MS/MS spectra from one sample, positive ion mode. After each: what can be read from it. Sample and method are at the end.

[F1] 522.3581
strong (>30%): 184.0747 [C5H15NO4P+] 203.1793 [C15H23+] 522.3554 [C26H53NO7P+ precursor]
medium (5-30%): 91.0552 [C7H7+] 124.9987 263.2013 [C17H27O2+] 403.2466 405.2365 463.2714 465.2459
ID: The ion is C26H53NO7P+. Likely class: Glycerophospholipids. A better scan would help confirm this. (p = 0.98). It comes off at 352 s.

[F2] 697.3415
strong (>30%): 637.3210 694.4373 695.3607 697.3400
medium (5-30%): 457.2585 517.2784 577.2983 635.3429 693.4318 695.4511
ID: Best ion formula, uncertain: C33H54NaO14+. A better scan would help confirm this. It comes off at 353 s.

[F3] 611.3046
strong (>30%): 611.3055 [C29H48NaO12+ precursor]
medium (5-30%): 371.2158 431.2413 [C23H36NaO6+] 491.2614 [C25H40NaO8+] 551.2842 [C27H44NaO10+ (C2H4O2 lost)] 609.3215
weak (<5%): 229.1967 [C17H25+] 432.2438 549.3033 [C28H46NaO9+ (CH2O3 lost)] 552.2827
ID: Best ion formula, uncertain: C29H48NaO12+. A better scan would help confirm this. (p = 0.81). It comes off at 354 s.

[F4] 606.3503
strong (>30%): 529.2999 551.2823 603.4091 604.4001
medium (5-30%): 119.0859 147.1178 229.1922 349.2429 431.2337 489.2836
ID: Best ion formula, uncertain: C29H52NO12+. A better scan would help confirm this. It comes off at 354 s.

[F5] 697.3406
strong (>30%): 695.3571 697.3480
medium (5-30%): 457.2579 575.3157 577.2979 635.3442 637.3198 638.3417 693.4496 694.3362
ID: Precursor loses C2H4O2 to 637.3198. It comes off at 354 s.

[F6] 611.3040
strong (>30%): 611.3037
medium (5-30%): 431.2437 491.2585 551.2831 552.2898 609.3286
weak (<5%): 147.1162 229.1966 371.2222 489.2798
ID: Best ion formula, uncertain: C29H48NaO12+. A better scan would help confirm this. It comes off at 354 s.

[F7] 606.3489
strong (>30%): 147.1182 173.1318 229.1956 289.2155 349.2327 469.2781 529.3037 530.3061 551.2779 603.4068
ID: Best ion formula, uncertain: C29H52NO12+. A better scan would help confirm this. It comes off at 355 s.

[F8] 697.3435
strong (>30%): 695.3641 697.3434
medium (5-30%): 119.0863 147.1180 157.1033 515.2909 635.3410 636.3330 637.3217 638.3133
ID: Best ion formula, uncertain: C33H54NaO14+. A better scan would help confirm this. It comes off at 355 s.

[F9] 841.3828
strong (>30%): 841.3848 [C41H54N8NaO10+ precursor]
medium (5-30%): 279.2130 339.2369 661.3159 719.3555 721.3357 781.3679 782.3600 [C40H51N6NaO9+•] 839.4064 839.4899
ID: Best ion formula, uncertain: C41H54N8NaO10+. A better scan would help confirm this. (p = 0.75). It comes off at 355 s.

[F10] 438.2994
strong (>30%): 438.2981 [C21H45NO6P+ precursor]
medium (5-30%): 266.2841 [C18H36N+] 267.2876 284.2977 420.2875 [C21H43NO5P+ (H2O lost)]
weak (<5%): 121.1023 [C9H13+] 134.1167 364.2743 377.2353 436.2203
ID: C21H45NO6P+; most likely C21H44NO6P as [M+H]+. No structure assigned. (p = 0.78). It comes off at 356 s.

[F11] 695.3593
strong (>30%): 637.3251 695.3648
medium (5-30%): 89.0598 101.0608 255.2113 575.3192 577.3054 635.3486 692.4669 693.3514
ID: Best ion formula, uncertain: C34H56NaO13+. A better scan would help confirm this. It comes off at 357 s.

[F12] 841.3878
strong (>30%): 841.3835 [C41H54N8NaO10+ precursor]
medium (5-30%): 131.0850 [C10H11+] 143.0850 [C11H11+] 279.2116 [C21H27+] 399.2575 601.2989 661.3149 781.3604 782.3619 [C40H51N6NaO9+•] 839.4134
ID: Best ion formula, uncertain: C41H54N8NaO10+. A better scan would help confirm this. (p = 0.79). It comes off at 357 s.

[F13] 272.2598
strong (>30%): 230.2491 [C14H32NO+ (C2H2O lost)] 272.2588 [C16H34NO2+ precursor]
medium (5-30%): 212.2366 231.2536
weak (<5%): 87.0449 [C4H7O2+] 151.1069 254.2444
ID: The ion is C16H34NO2+. A better scan would help confirm this. (p = 0.96). It comes off at 358 s.

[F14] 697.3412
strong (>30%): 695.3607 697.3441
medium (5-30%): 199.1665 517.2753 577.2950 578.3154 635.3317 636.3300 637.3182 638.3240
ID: Best ion formula, uncertain: C33H54NaO14+. A better scan would help confirm this. It comes off at 358 s.

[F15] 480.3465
strong (>30%): 480.3464 [C24H51NO6P+ precursor]
medium (5-30%): 104.1078 [C5H14NO+] 125.0002 [C2H6O4P+] 184.0727 359.2195
weak (<5%): 86.0976 [C5H12N+] 181.0271 [C5H10O5P+] 227.2059 240.1016 339.2899 [C21H39O3+]
ID: C24H51NO6P+; most likely C24H50NO6P as [M+H]+. No structure assigned. Likely class: Glycerophospholipids. (p = 0.78). It comes off at 359 s.

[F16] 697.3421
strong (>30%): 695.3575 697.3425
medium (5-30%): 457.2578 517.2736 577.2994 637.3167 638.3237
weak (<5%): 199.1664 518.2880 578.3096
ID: Best ion formula, uncertain: C33H54NaO14+. A better scan would help confirm this. It comes off at 359 s.

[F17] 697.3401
strong (>30%): 697.3409 [C33H54NaO14+ precursor]
medium (5-30%): 457.2553 [C25H38NaO6+] 517.2782 [C27H42NaO8+] 577.3029 [C31H45O10+] 637.3180 [C31H50NaO12+ (C2H4O2 lost)] 638.3232 695.3605
weak (<5%): 255.2122 [C19H27+] 397.2357 [C23H34NaO4+] 635.3432 [C32H52NaO11+ (CH2O3 lost)]
ID: Best ion formula, uncertain: C33H54NaO14+. A better scan would help confirm this. (p = 0.80). It comes off at 361 s.

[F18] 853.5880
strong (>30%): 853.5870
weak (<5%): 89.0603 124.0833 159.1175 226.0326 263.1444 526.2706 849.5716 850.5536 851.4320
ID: Best ion formula, uncertain: C42H86NaO15+. This ion alone may not settle the call. It comes off at 361 s.

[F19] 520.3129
strong (>30%): 203.1790 [C15H23+] 443.2626
medium (5-30%): 147.1192 155.1017 159.1164 [C12H15+] 161.1319 184.0772 [C12H10NO+] 204.1829 444.2641 473.1898
ID: The ion is C25H46NO10+. A better scan would help confirm this. (p = 0.91). It comes off at 361 s.

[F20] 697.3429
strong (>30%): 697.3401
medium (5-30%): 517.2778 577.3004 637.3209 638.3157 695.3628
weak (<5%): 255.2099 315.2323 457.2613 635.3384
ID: Best ion formula, uncertain: C33H54NaO14+. A better scan would help confirm this. It comes off at 362 s.

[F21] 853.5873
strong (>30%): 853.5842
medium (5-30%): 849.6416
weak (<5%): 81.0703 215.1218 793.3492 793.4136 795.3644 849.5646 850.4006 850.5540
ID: Best ion formula, uncertain: C42H86NaO15+. This ion alone may not settle the call. It comes off at 362 s.

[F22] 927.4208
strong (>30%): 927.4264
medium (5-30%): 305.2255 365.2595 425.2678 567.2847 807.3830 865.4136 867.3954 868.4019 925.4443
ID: Not annotated. It comes off at 362 s.

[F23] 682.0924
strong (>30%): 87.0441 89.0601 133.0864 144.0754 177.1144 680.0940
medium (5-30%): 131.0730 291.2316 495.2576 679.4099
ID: Low-mass fragments fit 133.0864 C6H13O3+, 89.0601 C4H9O2+, 87.0441 C4H7O2+. Possible markers: 133.0864 (polyethylene glycol unit), 89.0601 (polyethylene glycol unit). It comes off at 364 s.

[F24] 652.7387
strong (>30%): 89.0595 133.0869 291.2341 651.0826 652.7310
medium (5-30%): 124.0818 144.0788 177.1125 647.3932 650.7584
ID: Low-mass fragments fit 133.0869 C6H13O3+, 89.0595 C4H9O2+. Possible markers: 133.0869 (polyethylene glycol unit), 89.0595 (polyethylene glycol unit). It comes off at 364 s.

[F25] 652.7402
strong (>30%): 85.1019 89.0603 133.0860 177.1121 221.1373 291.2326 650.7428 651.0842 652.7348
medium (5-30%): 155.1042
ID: Low-mass fragments fit 89.0603 C4H9O2+, 85.1019 C6H13+. Possible markers: 89.0603 (polyethylene glycol unit). It comes off at 364 s.

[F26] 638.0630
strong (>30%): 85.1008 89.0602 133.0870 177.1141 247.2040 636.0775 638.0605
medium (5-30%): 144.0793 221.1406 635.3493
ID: Low-mass fragments fit 133.0870 C6H13O3+, 89.0602 C4H9O2+, 85.1008 C6H13+. Possible markers: 133.0870 (polyethylene glycol unit), 89.0602 (polyethylene glycol unit). It comes off at 364 s.

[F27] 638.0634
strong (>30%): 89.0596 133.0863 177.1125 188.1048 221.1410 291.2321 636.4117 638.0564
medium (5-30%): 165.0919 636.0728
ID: Low-mass fragments fit 165.0919 C10H13O2+, 133.0863 C6H13O3+, 89.0596 C4H9O2+. Possible markers: 133.0863 (polyethylene glycol unit), 89.0596 (polyethylene glycol unit). It comes off at 365 s.

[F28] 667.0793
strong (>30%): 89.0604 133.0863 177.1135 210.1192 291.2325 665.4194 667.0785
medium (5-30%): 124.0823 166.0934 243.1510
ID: Low-mass fragments fit 133.0863 C6H13O3+, 89.0604 C4H9O2+. Possible markers: 133.0863 (polyethylene glycol unit), 89.0604 (polyethylene glycol unit). It comes off at 365 s.

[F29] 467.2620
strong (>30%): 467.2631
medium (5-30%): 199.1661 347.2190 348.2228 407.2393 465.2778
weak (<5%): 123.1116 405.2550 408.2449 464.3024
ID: Best ion formula, uncertain: C23H40NaO8+. It comes off at 366 s.

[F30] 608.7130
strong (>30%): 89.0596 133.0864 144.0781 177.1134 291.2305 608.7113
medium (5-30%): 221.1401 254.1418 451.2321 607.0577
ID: Low-mass fragments fit 133.0864 C6H13O3+, 89.0596 C4H9O2+. Possible markers: 133.0864 (polyethylene glycol unit), 89.0596 (polyethylene glycol unit). It comes off at 366 s.

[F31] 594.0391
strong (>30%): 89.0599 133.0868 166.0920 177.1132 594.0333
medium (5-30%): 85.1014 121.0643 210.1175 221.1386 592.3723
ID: Low-mass fragments fit 133.0868 C6H13O3+, 89.0599 C4H9O2+, 85.1014 C6H13+. Possible markers: 133.0868 (polyethylene glycol unit), 89.0599 (polyethylene glycol unit). It comes off at 366 s.

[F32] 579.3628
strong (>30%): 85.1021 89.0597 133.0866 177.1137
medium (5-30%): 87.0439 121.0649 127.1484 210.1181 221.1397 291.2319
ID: Low-mass fragments fit 133.0866 C6H13O3+, 127.1484 C9H19+, 89.0597 C4H9O2+, 87.0439 C4H7O2+, 85.1021 C6H13+. Possible markers: 133.0866 (polyethylene glycol unit), 89.0597 (polyethylene glycol unit). It comes off at 367 s.

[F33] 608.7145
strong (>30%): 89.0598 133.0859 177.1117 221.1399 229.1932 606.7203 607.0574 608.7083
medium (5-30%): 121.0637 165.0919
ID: Low-mass fragments fit 89.0598 C4H9O2+. Possible markers: 89.0598 (polyethylene glycol unit). It comes off at 367 s.

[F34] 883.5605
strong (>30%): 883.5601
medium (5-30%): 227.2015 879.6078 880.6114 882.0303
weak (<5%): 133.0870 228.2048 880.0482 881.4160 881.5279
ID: Tentatively CCCCCCCCCCCC(=O)OCCOCCOCCOCCOCCOCCOCCOCCOCCOCCOCCOCCOCCOCCOCCO or a related isomer (C42H84O17, [M+Na]+). It comes off at 368 s.

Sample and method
Sample origin: Homo sapiens
Instrument: maXis
Study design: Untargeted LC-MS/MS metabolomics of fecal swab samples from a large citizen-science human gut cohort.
Material: feces
Extract: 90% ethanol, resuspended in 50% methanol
Data set: AmericanGut3K dataset
Repository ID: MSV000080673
